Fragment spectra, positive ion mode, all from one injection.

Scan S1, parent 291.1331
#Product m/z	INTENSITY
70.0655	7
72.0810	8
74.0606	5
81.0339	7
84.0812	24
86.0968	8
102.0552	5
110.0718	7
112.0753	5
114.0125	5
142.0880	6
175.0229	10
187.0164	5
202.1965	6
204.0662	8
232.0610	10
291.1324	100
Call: C15H19N2O4+; most likely C15H18N2O4 as [M+H]+. No structure assigned. A better scan would help confirm this. RT 0.6 min.
Assigned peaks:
- 70.0655: C4H8N+
- 72.0810: C4H10N+
- 74.0606: C3H8NO+
- 81.0339: C5H5O+
- 84.0812: C5H10N+
- 86.0968: C5H12N+
- 102.0552: C4H8NO2+
- 112.0753: C6H10NO+
- 204.0662: C11H10NO3+ loss of C4H9NO
- 232.0610: C12H10NO4+ loss of C3H9N
- 291.1324: C15H19N2O4+ (precursor)

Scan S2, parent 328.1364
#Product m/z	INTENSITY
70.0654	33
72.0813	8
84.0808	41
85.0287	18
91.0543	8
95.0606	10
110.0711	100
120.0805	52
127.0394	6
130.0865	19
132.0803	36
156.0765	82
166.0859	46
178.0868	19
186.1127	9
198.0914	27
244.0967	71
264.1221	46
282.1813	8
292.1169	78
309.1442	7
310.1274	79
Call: Low-mass fragments fit 156.0765 C6H10N3O2+, 132.0803 C9H10N+, 130.0865 C6H12NO2+, 127.0394 C6H7O3+, 120.0805 C8H10N+, 110.0711 C5H8N3+, 95.0606 C5H7N2+, 91.0543 C7H7+, 85.0287 C4H5O2+, 84.0808 C5H10N+, 72.0813 C4H10N+, 70.0654 C4H8N+. RT 0.5 min.

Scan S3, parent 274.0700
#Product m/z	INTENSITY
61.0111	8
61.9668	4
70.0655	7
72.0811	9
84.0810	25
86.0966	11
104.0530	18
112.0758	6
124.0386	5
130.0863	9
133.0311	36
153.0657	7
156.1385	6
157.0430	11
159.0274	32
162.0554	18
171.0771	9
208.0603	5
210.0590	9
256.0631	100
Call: Low-mass fragments fit 153.0657 C7H9N2O2+, 130.0863 C6H12NO2+, 112.0758 C6H10NO+, 86.0966 C5H12N+, 84.0810 C5H10N+, 72.0811 C4H10N+, 70.0655 C4H8N+. RT 0.6 min.

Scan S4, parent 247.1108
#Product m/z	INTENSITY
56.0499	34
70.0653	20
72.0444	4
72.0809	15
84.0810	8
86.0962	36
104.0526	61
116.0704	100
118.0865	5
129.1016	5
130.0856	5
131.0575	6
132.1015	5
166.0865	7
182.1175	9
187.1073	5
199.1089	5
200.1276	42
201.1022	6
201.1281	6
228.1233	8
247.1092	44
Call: Likely Methionylproline, CSCCC(N)C(=O)N1CCCC1C(=O)O or a close isomer (C10H18N2O3S, [M+H]+). Likely class: Carboxylic acids and derivatives. RT 0.6 min.
Assigned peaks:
- 56.0499: C3H6N+
- 70.0653: C4H8N+
- 72.0444: C3H6NO+
- 72.0809: C4H10N+
- 84.0810: C5H10N+
- 86.0962: C5H12N+
- 104.0526: C4H10NS+
- 116.0704: C5H10NO2+
- 118.0865: C5H12NO2+
- 129.1016: C6H13N2O+
- 130.0856: C6H12NO2+
- 132.1015: C6H14NO2+
- 166.0865: C9H12NO2+ loss of CH7NOS
- 182.1175: C10H16NO2+ loss of H3NOS
- 187.1073: C8H15N2O3+ loss of C2H4S
- 200.1276: C10H18NO3+ loss of HNS
- 247.1092: C10H19N2O3S+ (precursor)
Ranked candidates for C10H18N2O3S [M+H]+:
- Methionylproline, CSCCC(N)C(=O)N1CCCC1C(=O)O (75%)
- none of these (25%)

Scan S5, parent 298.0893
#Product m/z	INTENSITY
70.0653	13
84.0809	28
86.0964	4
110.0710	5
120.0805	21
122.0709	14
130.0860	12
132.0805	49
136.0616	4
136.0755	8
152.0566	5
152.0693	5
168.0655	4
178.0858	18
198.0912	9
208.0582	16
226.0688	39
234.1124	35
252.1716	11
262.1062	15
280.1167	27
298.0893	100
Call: Ion formula probably C11H17NNaO7+. RT 0.5 min.
Assigned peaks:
- 70.0653: C4H8N+
- 84.0809: C5H10N+
- 86.0964: C5H12N+
- 120.0805: C8H10N+
- 130.0860: C6H12NO2+
- 132.0805: C9H10N+
- 136.0755: C8H10NO+
- 168.0655: C8H10NO3+
- 178.0858: C10H12NO2+
- 208.0582: C8H11NNaO4+ loss of C3H6O3
- 226.0688: C8H13NNaO5+ loss of C3H4O2
- 298.0893: C11H17NNaO7+ (precursor)
Ranked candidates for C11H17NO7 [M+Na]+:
- CC(O)=NC1C2OCC(O2)C(O)C1OC(C)C(=O)O (30%)
- none of these (70%)

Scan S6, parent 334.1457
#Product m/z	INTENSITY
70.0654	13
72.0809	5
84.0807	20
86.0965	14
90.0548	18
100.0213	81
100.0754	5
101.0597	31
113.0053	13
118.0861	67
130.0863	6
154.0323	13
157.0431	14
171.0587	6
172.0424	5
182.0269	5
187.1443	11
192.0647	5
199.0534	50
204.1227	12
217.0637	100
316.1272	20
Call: Low-mass fragments fit 130.0863 C6H12NO2+, 118.0861 C5H12NO2+, 101.0597 C5H9O2+, 100.0754 C5H10NO+, 90.0548 C3H8NO2+, 86.0965 C5H12N+, 84.0807 C5H10N+, 72.0809 C4H10N+, 70.0654 C4H8N+. RT 0.5 min.

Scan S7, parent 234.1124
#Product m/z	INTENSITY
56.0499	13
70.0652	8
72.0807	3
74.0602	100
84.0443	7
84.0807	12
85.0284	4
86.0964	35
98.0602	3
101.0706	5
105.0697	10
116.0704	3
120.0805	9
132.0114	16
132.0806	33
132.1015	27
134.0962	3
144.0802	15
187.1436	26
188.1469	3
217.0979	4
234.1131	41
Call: Ion formula probably C13H16NO3+. RT 0.5 min.
Assigned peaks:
- 56.0499: C3H6N+
- 70.0652: C4H8N+
- 74.0602: C3H8NO+
- 84.0443: C4H6NO+
- 84.0807: C5H10N+
- 86.0964: C5H12N+
- 105.0697: C8H9+
- 120.0805: C8H10N+
- 132.0806: C9H10N+
- 144.0802: C10H10N+ loss of C3H6O3
- 234.1131: C13H16NO3+ (precursor)

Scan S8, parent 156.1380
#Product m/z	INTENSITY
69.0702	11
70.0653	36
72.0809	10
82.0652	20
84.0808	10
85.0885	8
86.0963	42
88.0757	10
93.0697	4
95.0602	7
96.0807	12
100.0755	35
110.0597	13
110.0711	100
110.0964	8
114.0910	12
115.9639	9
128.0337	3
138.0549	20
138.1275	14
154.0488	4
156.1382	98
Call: The ion is C9H18NO+. RT 0.5 min.
Assigned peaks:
- 69.0702: C5H9+ loss of C4H9NO
- 70.0653: C4H8N+ loss of C5H10O
- 72.0809: C4H10N+ loss of C5H8O
- 82.0652: C5H8N+ loss of C4H10O
- 84.0808: C5H10N+ loss of C4H8O
- 86.0963: C5H12N+ loss of C4H6O
- 88.0757: C4H10NO+ loss of C5H8
- 96.0807: C6H10N+ loss of C3H8O
- 100.0755: C5H10NO+ loss of C4H8
- 110.0964: C7H12N+ loss of C2H6O
- 114.0910: C6H12NO+ loss of C3H6
- 138.1275: C9H16N+ loss of H2O
- 156.1382: C9H18NO+ (precursor)

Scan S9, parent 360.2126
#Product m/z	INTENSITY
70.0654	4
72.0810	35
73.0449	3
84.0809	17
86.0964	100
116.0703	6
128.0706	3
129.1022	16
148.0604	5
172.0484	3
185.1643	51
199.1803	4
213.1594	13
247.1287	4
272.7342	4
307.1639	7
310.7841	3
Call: [M+H]+ of C16H29N3O6; a weak lead is Leu-Val-Glu, CC(C)CC(N)C(=O)NC(C(=O)NC(CCC(=O)O)C(=O)O)C(C)C or something close to it. Likely class: Polypeptides. RT 0.6 min.
Assigned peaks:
- 70.0654: C4H8N+
- 72.0810: C4H10N+
- 84.0809: C5H10N+
- 86.0964: C5H12N+
- 116.0703: C5H10NO2+
- 129.1022: C6H13N2O+
- 148.0604: C5H10NO4+
- 185.1643: C10H21N2O+
- 213.1594: C11H21N2O2+
- 247.1287: C10H19N2O5+
- 307.1639: C16H23N2O4+ loss of 2 H2O + NH3
Ranked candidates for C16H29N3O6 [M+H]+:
- Val-Ile-Glu, CCC(C)C(NC(=O)C(N)C(C)C)C(=O)NC(CCC(=O)O)C(=O)O (6%)
- Leu-Val-Glu, CC(C)CC(N)C(=O)NC(C(=O)NC(CCC(=O)O)C(=O)O)C(C)C (4%)
- Ile-Val-Glu, CCC(C)C(N)C(=O)NC(C(=O)NC(CCC(=O)O)C(=O)O)C(C)C (4%)
- none of these (86%)

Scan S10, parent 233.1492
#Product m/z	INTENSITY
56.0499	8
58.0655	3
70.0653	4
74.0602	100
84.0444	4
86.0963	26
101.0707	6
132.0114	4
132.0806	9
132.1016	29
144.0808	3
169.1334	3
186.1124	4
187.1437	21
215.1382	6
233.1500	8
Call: C10H21N2O4+; most likely C10H20N2O4 as [M+H]+. No structure assigned. Likely class: Carboxylic acids and derivatives. RT 0.5 min.
Assigned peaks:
- 56.0499: C3H6N+
- 70.0653: C4H8N+
- 74.0602: C3H8NO+
- 86.0963: C5H12N+
- 101.0707: C4H9N2O+
- 132.0806: C9H10N+
- 132.1016: C6H14NO2+
- 187.1437: C9H19N2O2+ loss of CH2O2
- 215.1382: C10H19N2O3+ loss of H2O
- 233.1500: C10H21N2O4+ (precursor)
Ranked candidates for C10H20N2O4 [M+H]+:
- Threonylleucine, CC(C)CC(NC(=O)C(N)C(C)O)C(=O)O (30%)
- Thr-Ile, CCC(C)C(NC(=O)C(N)C(C)O)C(=O)O (10%)
- none of these (60%)

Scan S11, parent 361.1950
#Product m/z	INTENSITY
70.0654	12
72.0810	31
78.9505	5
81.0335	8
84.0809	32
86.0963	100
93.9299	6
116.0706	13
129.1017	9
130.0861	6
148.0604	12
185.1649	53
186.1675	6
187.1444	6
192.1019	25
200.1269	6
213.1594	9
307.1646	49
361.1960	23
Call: C16H29N2O7+; most likely C16H28N2O7 as [M+H]+. No structure assigned. Likely class: Carboxylic acids and derivatives. RT 0.6 min.
Assigned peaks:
- 70.0654: C4H8N+
- 72.0810: C4H10N+
- 81.0335: C5H5O+
- 84.0809: C5H10N+
- 86.0963: C5H12N+
- 116.0706: C5H10NO2+
- 129.1017: C6H13N2O+
- 130.0861: C6H12NO2+
- 148.0604: C5H10NO4+
- 185.1649: C10H21N2O+
- 187.1444: C9H19N2O2+
- 192.1019: C11H14NO2+
- 200.1269: C10H18NO3+
- 213.1594: C11H21N2O2+
- 307.1646: C16H23N2O4+ loss of 3 H2O
- 361.1960: C16H29N2O7+ (precursor)

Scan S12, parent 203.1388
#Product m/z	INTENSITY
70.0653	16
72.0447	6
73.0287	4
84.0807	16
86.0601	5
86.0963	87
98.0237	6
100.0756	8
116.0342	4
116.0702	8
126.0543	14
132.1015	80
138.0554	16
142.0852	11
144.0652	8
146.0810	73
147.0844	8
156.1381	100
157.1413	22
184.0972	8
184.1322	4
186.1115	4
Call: C9H19N2O3+; most likely C9H18N2O3 as [M+H]+. No structure assigned. Likely class: Carboxylic acids and derivatives. RT 0.6 min.
Assigned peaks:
- 70.0653: C4H8N+
- 72.0447: C3H6NO+
- 73.0287: C3H5O2+
- 84.0807: C5H10N+
- 86.0601: C4H8NO+
- 86.0963: C5H12N+
- 98.0237: C4H4NO2+
- 100.0756: C5H10NO+
- 116.0342: C4H6NO3+ loss of C5H13N
- 116.0702: C5H10NO2+ loss of C4H9NO
- 126.0543: C6H8NO2+ loss of C3H11NO
- 132.1015: C6H14NO2+ loss of C3H5NO
- 142.0852: C7H12NO2+ loss of C2H7NO
- 144.0652: C6H10NO3+ loss of C3H9N
- 146.0810: C6H12NO3+ loss of C3H7N
- 186.1115: C9H16NO3+ loss of NH3
Ranked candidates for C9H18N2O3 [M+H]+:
- Ala-Leu, CC(C)CC(NC(=O)C(C)N)C(=O)O (6%)
- 2-(3-aminopropanoylamino)-3-methylpentanoic acid, CCC(C)C(NC(=O)CCN)C(=O)O (5%)
- Ala-Ile, CCC(C)C(NC(=O)C(C)N)C(=O)O (4%)
- none of these (85%)

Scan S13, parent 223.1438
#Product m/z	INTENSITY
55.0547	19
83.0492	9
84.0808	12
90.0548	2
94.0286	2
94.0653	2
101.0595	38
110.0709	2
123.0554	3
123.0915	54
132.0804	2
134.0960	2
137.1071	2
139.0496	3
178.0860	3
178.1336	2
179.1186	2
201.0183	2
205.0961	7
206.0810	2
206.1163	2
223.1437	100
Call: Ion formula probably C12H19N2O2+. RT 0.5 min.
Assigned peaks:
- 55.0547: C4H7+
- 83.0492: C5H7O+
- 84.0808: C5H10N+
- 101.0595: C5H9O2+
- 123.0554: C6H7N2O+
- 123.0915: C7H11N2+
- 132.0804: C9H10N+ loss of C3H9NO2
- 134.0960: C9H12N+ loss of C3H7NO2
- 139.0496: C6H7N2O2+ loss of C6H12
- 178.0860: C10H12NO2+ loss of C2H7N
- 206.1163: C12H16NO2+ loss of NH3
- 223.1437: C12H19N2O2+ (precursor)

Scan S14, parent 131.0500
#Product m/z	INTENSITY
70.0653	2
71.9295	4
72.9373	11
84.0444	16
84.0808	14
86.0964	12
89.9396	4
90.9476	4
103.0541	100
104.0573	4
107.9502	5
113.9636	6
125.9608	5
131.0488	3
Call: Mass differences fit CO to 103.0541. Low-mass fragments fit 103.0541 C8H7+, 84.0808 C5H10N+. RT 0.5 min.

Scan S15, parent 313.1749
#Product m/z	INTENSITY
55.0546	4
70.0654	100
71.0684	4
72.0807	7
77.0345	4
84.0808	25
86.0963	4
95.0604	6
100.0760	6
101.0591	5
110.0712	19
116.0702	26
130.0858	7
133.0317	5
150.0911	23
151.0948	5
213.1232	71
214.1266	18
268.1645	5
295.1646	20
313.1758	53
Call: [M+H]+ of C15H24N2O5; a weak lead is CC(C)(C)OC(=O)N1CCCC1C(=O)N1CCCC1C(=O)O or something close to it. RT 0.6 min.
Assigned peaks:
- 55.0546: C4H7+
- 70.0654: C4H8N+
- 72.0807: C4H10N+
- 84.0808: C5H10N+
- 86.0963: C5H12N+
- 95.0604: C5H7N2+
- 100.0760: C5H10NO+
- 101.0591: C5H9O2+
- 116.0702: C5H10NO2+
- 130.0858: C6H12NO2+
- 150.0911: C9H12NO+
- 213.1232: C10H17N2O3+
- 295.1646: C15H23N2O4+ loss of H2O
- 313.1758: C15H25N2O5+ (precursor)
Ranked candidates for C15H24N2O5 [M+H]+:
- CC(C)(C)OC(=O)N1CCCC1C(=O)N1CCCC1C(=O)O (59%)
- none of these (41%)

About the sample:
Source: Mus musculus
MS platform: Q Exactive
Time: pre sleep deprivation
Sleep: ad libitum
Method: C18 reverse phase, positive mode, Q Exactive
Treatment: BBS (control)
Extract: methanol-water (1:1)
Strain: C57BL/6N
Material: stool
Latitude and longitude as deposited: 42.06 N, 87.67 W
Project: ONR Primary - Stool
Keywords: sleep, GNPS, ONR, Stool, Metabolomics
